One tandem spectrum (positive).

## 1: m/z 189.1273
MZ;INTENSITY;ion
54.0005;0.054;
81.0705;0.070;C6H9+
95.0861;0.057;C7H11+ (loss of C6H6O)
104.1360;0.057;
104.9805;0.059;
133.1014;0.104;C10H13+ (loss of C3H4O)
148.0867;0.124;
149.0232;0.064;
161.1333;0.065;C12H17+ (loss of CO)
174.1039;0.131;C12H14O+•
181.0086;0.060;
189.1274;1.000;C13H17O+ precursor
Assignment: Tentative composition C13H17O+. Estimated probability 0.86. Eluted at 370 s.
Chance of each structure for C13H16O [M+H]+: 2,5-dimethyltetracyclo[6.3.0.01,3.02,6]undec-9-en-4-one, CC1C(=O)C2C3(C)C1CC1C=CCC123: 0.22; C=C1C(=O)C=C2CCC3CCCCC123: 0.10; 8a-prop-2-enyl-2,3,4,6-tetrahydronaphthalen-1-one, C=CCC12C=CCC=C1CCCC2=O: 0.08; none of these: 0.60

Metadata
Source: Rattus norvegicus
Mass spectrometer: Q Exactive
Preparation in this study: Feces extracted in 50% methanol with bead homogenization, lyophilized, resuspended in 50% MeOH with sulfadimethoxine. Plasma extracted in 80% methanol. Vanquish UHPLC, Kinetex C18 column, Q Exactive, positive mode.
Run details: strain: Sprague Dawley; sleep: sleep deprivation; extract: methanol-water methanol-water (1:1); latitude and longitude as deposited: 42.06 N, 87.67 W; material: feces; time: time point 4; treatment: control diet; method: C18 reverse phase, positive mode, Q Exactive
Title: ONR Primary - Stool and Plasma
Accession: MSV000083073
